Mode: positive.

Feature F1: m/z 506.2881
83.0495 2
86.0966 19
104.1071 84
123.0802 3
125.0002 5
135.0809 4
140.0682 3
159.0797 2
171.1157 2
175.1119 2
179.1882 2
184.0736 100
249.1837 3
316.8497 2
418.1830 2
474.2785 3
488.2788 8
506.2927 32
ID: By mass alone: 104.1071 C5H14NO+, 86.0966 C5H12N+. RT = 8.0 min

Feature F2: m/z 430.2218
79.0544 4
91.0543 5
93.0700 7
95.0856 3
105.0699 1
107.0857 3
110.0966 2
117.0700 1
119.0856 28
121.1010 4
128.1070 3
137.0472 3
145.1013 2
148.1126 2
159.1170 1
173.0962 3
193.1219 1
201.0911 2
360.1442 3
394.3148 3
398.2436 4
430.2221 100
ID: By mass alone: 148.1126 C10H14N+, 128.1070 C7H14NO+, 121.1010 C9H13+, 119.0856 C9H11+, 117.0700 C9H9+, 110.0966 C7H12N+, 107.0857 C8H11+, 95.0856 C7H11+, 93.0700 C7H9+, 91.0543 C7H7+, 79.0544 C6H7+. RT = 6.8 min

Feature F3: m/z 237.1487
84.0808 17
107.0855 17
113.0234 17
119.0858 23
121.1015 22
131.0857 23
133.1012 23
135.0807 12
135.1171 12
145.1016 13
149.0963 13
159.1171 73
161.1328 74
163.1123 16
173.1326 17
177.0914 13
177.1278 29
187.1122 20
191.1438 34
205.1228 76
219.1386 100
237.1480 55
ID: By mass alone: 173.1326 C13H17+, 163.1123 C11H15O+, 161.1328 C12H17+, 159.1171 C12H15+, 149.0963 C10H13O+, 135.1171 C10H15+, 135.0807 C9H11O+, 131.0857 C10H11+, 121.1015 C9H13+, 119.0858 C9H11+, 113.0234 C5H5O3+, 107.0855 C8H11+, 84.0808 C5H10N+. RT = 9.5 min

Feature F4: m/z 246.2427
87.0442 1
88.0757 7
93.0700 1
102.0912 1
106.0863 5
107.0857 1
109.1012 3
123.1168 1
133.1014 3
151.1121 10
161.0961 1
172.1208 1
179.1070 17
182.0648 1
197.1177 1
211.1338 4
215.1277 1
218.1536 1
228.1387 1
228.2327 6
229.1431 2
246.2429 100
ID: By mass alone: 106.0863 C4H12NO2+, 102.0912 C5H12NO+, 88.0757 C4H10NO+. RT = 7.3 min

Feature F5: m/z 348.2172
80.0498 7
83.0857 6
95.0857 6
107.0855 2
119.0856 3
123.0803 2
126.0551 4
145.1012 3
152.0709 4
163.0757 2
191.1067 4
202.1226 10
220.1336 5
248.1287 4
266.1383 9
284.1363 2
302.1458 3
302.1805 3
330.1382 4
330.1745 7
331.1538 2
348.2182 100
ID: By mass alone: 152.0709 C8H10NO2+, 126.0551 C6H8NO2+, 123.0803 C8H11O+, 119.0856 C9H11+, 107.0855 C8H11+, 95.0857 C7H11+, 83.0857 C6H11+, 80.0498 C5H6N+. RT = 6.2 min

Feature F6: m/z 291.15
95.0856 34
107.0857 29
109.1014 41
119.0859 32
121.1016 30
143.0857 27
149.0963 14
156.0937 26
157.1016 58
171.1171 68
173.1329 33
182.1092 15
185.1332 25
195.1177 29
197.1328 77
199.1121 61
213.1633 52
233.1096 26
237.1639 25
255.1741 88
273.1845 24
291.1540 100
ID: By mass alone: 173.1329 C13H17+, 171.1171 C13H15+, 157.1016 C12H13+, 149.0963 C10H13O+, 143.0857 C11H11+, 121.1016 C9H13+, 119.0859 C9H11+, 109.1014 C8H13+, 107.0857 C8H11+, 95.0856 C7H11+. RT = 10.6 min

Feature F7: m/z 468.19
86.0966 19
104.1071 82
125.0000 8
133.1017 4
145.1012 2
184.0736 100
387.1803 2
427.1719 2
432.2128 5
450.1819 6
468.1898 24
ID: By mass alone: 104.1071 C5H14NO+, 86.0966 C5H12N+. RT = 7.1 min

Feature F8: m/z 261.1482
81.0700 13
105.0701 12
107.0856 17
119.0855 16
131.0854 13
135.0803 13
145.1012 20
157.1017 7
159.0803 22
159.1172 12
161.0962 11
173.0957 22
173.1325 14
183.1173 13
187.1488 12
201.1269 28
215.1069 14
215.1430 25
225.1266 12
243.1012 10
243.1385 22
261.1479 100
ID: By mass alone: 173.1325 C13H17+, 159.1172 C12H15+, 159.0803 C11H11O+, 157.1017 C12H13+, 135.0803 C9H11O+, 131.0854 C10H11+, 119.0855 C9H11+, 107.0856 C8H11+, 105.0701 C8H9+, 81.0700 C6H9+. RT = 8.3 min

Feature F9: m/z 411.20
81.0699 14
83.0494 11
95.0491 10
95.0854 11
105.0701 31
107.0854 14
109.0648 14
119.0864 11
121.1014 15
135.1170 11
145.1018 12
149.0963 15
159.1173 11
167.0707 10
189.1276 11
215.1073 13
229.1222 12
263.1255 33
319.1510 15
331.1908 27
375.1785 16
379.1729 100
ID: By mass alone: 167.0707 C9H11O3+, 159.1173 C12H15+, 149.0963 C10H13O+, 135.1170 C10H15+, 121.1014 C9H13+, 109.0648 C7H9O+, 107.0854 C8H11+, 105.0701 C8H9+, 95.0854 C7H11+, 95.0491 C6H7O+, 83.0494 C5H7O+, 81.0699 C6H9+. RT = 7.6 min

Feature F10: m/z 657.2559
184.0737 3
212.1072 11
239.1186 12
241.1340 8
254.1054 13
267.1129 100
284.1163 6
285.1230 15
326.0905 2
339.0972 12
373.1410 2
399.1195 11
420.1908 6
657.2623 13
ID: No confident match or formula. RT = 8.7 min

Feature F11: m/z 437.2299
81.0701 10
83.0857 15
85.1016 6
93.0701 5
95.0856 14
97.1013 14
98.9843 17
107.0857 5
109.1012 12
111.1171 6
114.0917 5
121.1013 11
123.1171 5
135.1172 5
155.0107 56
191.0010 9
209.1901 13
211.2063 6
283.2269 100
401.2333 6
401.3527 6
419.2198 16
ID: By mass alone: 121.1013 C9H13+, 114.0917 C6H12NO+, 111.1171 C8H15+, 109.1012 C8H13+, 107.0857 C8H11+, 97.1013 C7H13+, 95.0856 C7H11+, 93.0701 C7H9+, 85.1016 C6H13+, 83.0857 C6H11+, 81.0701 C6H9+. RT = 9.7 min

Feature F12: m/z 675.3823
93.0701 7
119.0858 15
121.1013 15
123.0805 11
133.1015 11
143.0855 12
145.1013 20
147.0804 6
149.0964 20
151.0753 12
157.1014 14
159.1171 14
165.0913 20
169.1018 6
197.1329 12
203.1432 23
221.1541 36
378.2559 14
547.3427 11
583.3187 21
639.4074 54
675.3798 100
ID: By mass alone: 169.1018 C13H13+, 165.0913 C10H13O2+, 159.1171 C12H15+, 157.1014 C12H13+, 149.0964 C10H13O+, 143.0855 C11H11+, 123.0805 C8H11O+, 121.1013 C9H13+, 119.0858 C9H11+, 93.0701 C7H9+. RT = 10.8 min

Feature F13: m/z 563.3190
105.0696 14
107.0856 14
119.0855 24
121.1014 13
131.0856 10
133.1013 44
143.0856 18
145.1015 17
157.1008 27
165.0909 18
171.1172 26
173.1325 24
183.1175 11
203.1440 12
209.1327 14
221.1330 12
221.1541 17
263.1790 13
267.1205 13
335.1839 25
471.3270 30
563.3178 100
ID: By mass alone: 173.1325 C13H17+, 171.1172 C13H15+, 157.1008 C12H13+, 143.0856 C11H11+, 131.0856 C10H11+, 121.1014 C9H13+, 119.0855 C9H11+, 107.0856 C8H11+, 105.0696 C8H9+. RT = 10.5 min

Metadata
Source given for the study: environmental samples
MS platform: Q Exactive
Material: seawater dissolved organic matter
Extract: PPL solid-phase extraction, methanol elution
Latitude and longitude as deposited: 34.85 N, 121.44 W
Method: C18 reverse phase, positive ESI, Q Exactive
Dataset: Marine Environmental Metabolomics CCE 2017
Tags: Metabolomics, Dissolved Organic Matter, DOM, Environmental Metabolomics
